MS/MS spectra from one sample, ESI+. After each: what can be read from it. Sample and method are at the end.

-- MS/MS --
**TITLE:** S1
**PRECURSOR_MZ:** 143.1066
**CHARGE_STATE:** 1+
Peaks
• 71.0495[785] <C4H7O+ (loss of C4H8O)>
• 79.0181[488]
• 84.9598[1000]
• 85.0649[440] <C5H9O+ (loss of C3H6O)>
• 88.0232[261]
• 97.1012[198] <C7H13+ (loss of CH2O2)>
• 102.9702[250]
• 107.0855[444] <C8H11+ (loss of 2 H2O)>
• 125.0961[341]
• 143.1067[137] <C8H15O2+ (precursor)>
Assignment: Ion C8H15O2+, likely [M+H]+ of C8H14O2; structure open. (p = 0.85). RT 0.8 min.

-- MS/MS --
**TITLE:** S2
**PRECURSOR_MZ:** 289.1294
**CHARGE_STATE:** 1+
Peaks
• 60.0561[47]
• 86.0965[49] <C5H12N+>
• 102.1278[109]
• 121.0646[82] <C8H9O+>
• 189.0436[126]
• 192.9104[86]
• 212.0703[115] <C13H10NO2+ (loss of CH7N3O)>
• 230.0813[600] <C13H12NO3+ (loss of CH5N3)>
• 237.9087[94]
• 289.1290[1000] <C14H17N4O3+ (precursor)>
Assignment: Tentative composition C14H17N4O3+. (p = 0.59). RT 0.8 min.

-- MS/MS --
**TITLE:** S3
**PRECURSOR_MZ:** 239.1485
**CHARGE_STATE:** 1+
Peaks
• 56.9653[70]
• 84.9597[49]
• 89.0598[1000] <C4H9O2+>
• 133.0859[382]
• 151.0388[40]
• 151.0966[36]
• 171.0131[123]
• 177.1121[55] <C8H17O4+ (loss of C2H6O2)>
• 179.0700[114]
• 239.1492[81] <C10H23O6+ (precursor)>
Assignment: Tentatively pentaethylene glycol, OCCOCCOCCOCCOCCO (C10H22O6, [M+H]+). (p = 0.60). RT 0.8 min.
Structure candidates for C10H22O6 [M+H]+, most likely first: pentaethylene glycol, OCCOCCOCCOCCOCCO, p=0.60; 2-[2-[1-[2-(2-hydroxyethoxy)ethoxy]ethoxy]ethoxy]ethanol, CC(OCCOCCO)OCCOCCO, p=0.04; 4-[2-[2-(2-hydroxyethoxy)ethoxy]ethoxy]butane-1,3-diol, OCCOCCOCCOCC(O)CCO, p=0.03; something else, p=0.33

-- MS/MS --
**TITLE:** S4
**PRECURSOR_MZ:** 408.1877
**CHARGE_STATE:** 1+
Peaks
• 85.0287[16]
• 121.0654[12]
• 167.0704[1000] <C9H11O3+>
• 168.0741[19]
• 181.0860[19]
• 193.0861[61] <C11H13O3+>
• 211.0966[153] <C11H15O4+>
• 229.1073[117] <C11H17O5+>
Assignment: [M+NH4]+ of C17H26O10; a weak lead is COc1cc(CC(O)CO)cc(OC)c1OC1OC(CO)C(O)C(O)C1O or something close to it. (p = 0.53). RT 0.8 min.
Structure candidates for C17H26O10 [M+NH4]+, most likely first: COc1cc(CC(O)CO)cc(OC)c1OC1OC(CO)C(O)C(O)C1O, p=0.53; Todatriol glucoside, COc1cc(CC(O)COC2OC(CO)C(O)C(O)C2O)cc(O)c1OC, p=0.10; COc1cc(CC(O)COC2OC(CO)C(O)C(O)C2O)cc(OC)c1O, p=0.06; something else, p=0.31

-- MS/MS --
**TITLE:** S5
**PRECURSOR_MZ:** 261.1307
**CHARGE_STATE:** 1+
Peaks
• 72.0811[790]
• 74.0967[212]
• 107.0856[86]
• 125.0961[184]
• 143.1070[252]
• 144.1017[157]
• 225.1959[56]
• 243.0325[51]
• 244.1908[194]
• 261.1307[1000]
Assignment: Tentative composition C10H22NaO6+. This ion alone may not settle the call. RT 0.9 min.

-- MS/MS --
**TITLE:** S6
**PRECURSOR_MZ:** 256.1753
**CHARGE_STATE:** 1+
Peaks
• 70.0654[109]
• 84.9598[128]
• 89.0598[1000] <C4H9O2+ from *CCOCCO>
• 133.0860[730]
• 177.1124[100] <C8H17O4+ from *CCOCCOCCOCCO>
• 187.0279[83]
• 204.9338[77]
• 232.9285[197]
• 239.1490[793] <C10H23O6+ (loss of NH3)>
• 250.9391[120]
Assignment: [M+NH4]+ of C10H22O6, probably pentaethylene glycol, OCCOCCOCCOCCOCCO. Class: Organooxygen compounds. (p = 0.81). RT 0.9 min.
Structure candidates for C10H22O6 [M+NH4]+, most likely first: pentaethylene glycol, OCCOCCOCCOCCOCCO, p=0.81; something else, p=0.19

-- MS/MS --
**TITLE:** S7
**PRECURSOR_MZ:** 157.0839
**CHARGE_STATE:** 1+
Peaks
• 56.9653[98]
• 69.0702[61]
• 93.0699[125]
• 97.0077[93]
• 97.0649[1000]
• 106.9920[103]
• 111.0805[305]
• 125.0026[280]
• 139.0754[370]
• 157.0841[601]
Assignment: Tentative composition C6H14NaO3+. This scan alone may not settle the call. RT 0.9 min.

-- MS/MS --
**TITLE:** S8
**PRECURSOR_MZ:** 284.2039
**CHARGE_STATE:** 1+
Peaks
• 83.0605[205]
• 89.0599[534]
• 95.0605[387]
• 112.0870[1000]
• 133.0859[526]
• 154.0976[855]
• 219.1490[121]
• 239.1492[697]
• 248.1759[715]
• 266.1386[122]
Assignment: By mass alone: 83.0605 C4H7N2+. RT 0.9 min.

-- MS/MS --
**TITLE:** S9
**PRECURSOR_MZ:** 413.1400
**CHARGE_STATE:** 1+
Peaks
• 78.0940[34]
• 97.0647[30] <C6H9O+>
• 99.9732[30]
• 140.0681[48]
• 183.0993[33] <C8H16NaO3+>
• 232.1562[30]
• 250.0812[68] <C11H15NaO5+•>
• 251.0894[160] <C11H16NaO5+>
• 347.1967[35]
• 413.1415[1000] <C17H26NaO10+ (precursor)>
Assignment: Ion C17H26NaO10+, likely [M+Na]+ of C17H26O10; structure open. This scan alone may not settle the call. (p = 0.93). RT 0.9 min.
Structure candidates for C17H26O10 [M+Na]+, most likely first: COc1cc(CC(O)CO)cc(OC)c1OC1OC(CO)C(O)C(O)C1O, p=0.12; something else, p=0.88

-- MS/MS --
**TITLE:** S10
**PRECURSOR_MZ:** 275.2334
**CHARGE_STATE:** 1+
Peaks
• 84.0809[357] <C5H10N+>
• 86.0966[1000] <C5H12N+>
• 98.0964[52] <C6H12N+>
• 103.1230[108] <C5H15N2+>
• 128.1070[53] <C7H14NO+>
• 158.1178[147] <C8H16NO2+>
• 222.1854[338] <C14H24NO+ (loss of 2 H2O + NH3)>
• 239.2120[204] <C14H27N2O+ (loss of 2 H2O)>
• 258.2066[84] <C14H28NO3+ (loss of NH3)>
• 275.2319[98] <C14H31N2O3+ (precursor)>
Assignment: Ion C14H31N2O3+, likely [M+H]+ of C14H30N2O3; structure open. (p = 0.76). RT 0.9 min.

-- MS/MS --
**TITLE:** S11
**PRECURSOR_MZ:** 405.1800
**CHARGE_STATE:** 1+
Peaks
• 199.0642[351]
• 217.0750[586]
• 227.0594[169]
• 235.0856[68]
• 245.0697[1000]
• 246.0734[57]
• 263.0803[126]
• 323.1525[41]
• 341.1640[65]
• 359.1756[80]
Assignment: Candidate ion formulas, none certain: C16H29N4O6S+, score 0.16. RT 0.9 min.

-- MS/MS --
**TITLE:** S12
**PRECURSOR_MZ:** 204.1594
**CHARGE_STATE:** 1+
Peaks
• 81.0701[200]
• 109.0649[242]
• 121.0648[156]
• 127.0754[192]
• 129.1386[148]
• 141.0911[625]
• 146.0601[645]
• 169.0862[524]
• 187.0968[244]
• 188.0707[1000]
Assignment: Tentative composition C10H22NO3+. This scan alone may not settle the call. Some main peaks are unassigned, so the spectrum may be mixed. RT 0.9 min.

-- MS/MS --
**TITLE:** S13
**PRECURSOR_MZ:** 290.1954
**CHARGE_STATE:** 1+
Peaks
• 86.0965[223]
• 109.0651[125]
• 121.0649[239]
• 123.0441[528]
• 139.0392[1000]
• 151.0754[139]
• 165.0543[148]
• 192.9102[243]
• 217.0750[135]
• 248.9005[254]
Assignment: By mass alone: 86.0965 C5H12N+. Often a marker: 86.0965 (leucine or isoleucine immonium); isomers are possible. RT 0.9 min.

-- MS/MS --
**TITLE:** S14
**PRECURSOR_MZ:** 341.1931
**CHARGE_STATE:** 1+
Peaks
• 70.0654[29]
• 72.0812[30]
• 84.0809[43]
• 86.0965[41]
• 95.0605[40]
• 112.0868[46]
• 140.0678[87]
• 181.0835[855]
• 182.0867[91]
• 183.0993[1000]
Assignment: Unknown. RT 1.0 min.

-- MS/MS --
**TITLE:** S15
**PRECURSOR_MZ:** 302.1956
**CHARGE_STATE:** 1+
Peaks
• 62.0605[68] <C2H8NO+>
• 72.0811[24]
• 81.0700[58] <C6H9+>
• 84.0810[25]
• 86.0967[28]
• 102.0914[1000] <C5H12NO+>
• 123.1168[253] <C9H15+>
• 128.1066[36]
• 143.1066[38]
• 302.1956[657] <C15H28NO5+ (precursor)>
Assignment: Tentatively CC1(C)CC(OC(=O)CCC(=O)O)CC(C)(C)N1CCO (C15H27NO5, [M+H]+). (p = 0.65). RT 1.0 min.
Structure candidates for C15H27NO5 [M+H]+, most likely first: CC1(C)CC(OC(=O)CCC(=O)O)CC(C)(C)N1CCO, p=0.65; CC1(C)CC(O)CC(C)(C)N1CCOC(=O)CCC(=O)O, p=0.05; CCON1C(C)(C)CC(OC(=O)CCC(=O)O)CC1(C)C, p=0.04; CC(O)N1C(C)(C)CC(OC(=O)CCC(=O)O)CC1(C)C, p=0.03; something else, p=0.23

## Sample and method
Source: Homo sapiens
Mass spectrometer: Q Exactive
Sample metadata: clinical group: healthy; material: vagina; method: C18 positive ESI, Q Exactive; extract: ethanol-water (9:1)
Project: Amerindians UrbanizationGradient
Repository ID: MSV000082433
